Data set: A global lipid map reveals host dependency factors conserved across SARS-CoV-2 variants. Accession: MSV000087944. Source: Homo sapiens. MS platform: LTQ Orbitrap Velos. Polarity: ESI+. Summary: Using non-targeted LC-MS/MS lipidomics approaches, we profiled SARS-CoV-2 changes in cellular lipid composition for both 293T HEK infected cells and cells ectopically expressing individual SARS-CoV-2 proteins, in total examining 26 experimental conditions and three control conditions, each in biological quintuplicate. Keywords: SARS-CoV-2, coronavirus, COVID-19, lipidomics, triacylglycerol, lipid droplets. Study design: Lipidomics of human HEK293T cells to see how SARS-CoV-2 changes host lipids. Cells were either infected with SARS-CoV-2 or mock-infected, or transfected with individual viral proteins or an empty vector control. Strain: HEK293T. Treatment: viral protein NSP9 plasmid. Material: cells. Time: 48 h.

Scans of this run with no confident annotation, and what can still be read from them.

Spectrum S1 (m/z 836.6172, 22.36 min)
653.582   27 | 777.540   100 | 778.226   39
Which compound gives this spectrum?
Tentative composition C46H88NNaO8P+. This scan alone may not settle the call.

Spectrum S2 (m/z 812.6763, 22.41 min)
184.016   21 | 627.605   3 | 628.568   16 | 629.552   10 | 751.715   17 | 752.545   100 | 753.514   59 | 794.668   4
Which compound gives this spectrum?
Tentative composition C47H92N2O6P+. The selected precursor is its M+1 isotope peak.

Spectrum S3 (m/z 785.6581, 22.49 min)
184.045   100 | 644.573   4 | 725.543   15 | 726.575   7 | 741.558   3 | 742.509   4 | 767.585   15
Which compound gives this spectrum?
Tentatively the lipid SM 40:2;O2 (C45H89N2O6P, [M+H]+).

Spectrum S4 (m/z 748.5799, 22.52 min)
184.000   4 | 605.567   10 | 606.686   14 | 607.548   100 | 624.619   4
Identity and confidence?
Tentatively the lipid PE 36:1 (C41H80NO8P, [M+H]+). The selected precursor is its M+2 isotope peak.

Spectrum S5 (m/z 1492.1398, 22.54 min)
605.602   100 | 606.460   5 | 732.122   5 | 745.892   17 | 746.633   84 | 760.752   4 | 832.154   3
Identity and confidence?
Tentative composition C82H161N2O16P2+. Another ion of the same compound would help confirm this. Much of the strong signal is not assigned to this ion.

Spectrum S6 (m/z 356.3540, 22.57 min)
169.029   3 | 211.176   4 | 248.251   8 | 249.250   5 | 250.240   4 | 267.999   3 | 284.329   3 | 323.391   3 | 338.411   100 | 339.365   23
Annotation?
The ion is C22H46NO2+. Much of the strong signal is not assigned to this ion.

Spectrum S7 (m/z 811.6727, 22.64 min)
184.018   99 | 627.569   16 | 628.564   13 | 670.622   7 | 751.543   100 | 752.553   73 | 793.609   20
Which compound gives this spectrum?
Tentative composition C47H92N2O6P+. This scan alone may not settle the call. Much of the strong signal is not assigned to this ion.

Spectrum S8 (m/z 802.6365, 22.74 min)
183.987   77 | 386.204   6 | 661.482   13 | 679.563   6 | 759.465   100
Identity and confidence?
Tentative composition C45H89NO8P+. Much of the strong signal is not assigned to this ion.
